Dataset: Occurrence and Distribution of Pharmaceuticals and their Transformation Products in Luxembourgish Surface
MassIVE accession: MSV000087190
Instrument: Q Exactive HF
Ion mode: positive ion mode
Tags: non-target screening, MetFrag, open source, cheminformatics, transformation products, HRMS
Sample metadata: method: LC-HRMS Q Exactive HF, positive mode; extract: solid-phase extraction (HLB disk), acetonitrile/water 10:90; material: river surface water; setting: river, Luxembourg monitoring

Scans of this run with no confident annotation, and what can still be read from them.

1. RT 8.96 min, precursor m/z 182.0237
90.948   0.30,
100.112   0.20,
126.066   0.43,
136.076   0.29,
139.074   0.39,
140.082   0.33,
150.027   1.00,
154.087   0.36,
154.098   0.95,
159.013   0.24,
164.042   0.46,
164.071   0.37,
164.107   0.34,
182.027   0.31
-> Reads as iron adduct ion (FeC4H14O4+). This scan alone may not settle the call.

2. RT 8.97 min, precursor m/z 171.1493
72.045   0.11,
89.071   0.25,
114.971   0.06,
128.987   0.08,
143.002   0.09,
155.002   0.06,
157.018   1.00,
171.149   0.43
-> Best ion formula, uncertain: C9H19N2O+. Much of the strong signal is not assigned to this ion.

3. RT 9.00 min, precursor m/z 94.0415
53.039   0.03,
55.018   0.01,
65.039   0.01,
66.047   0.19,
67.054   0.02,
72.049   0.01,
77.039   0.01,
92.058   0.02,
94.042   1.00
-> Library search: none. No confident formula. Precursor loses CO to 66.047. Fragments with one fitting formula: 77.039 C6H5+, 65.039 C5H5+, 55.018 C3H3O+, 53.039 C4H5+.
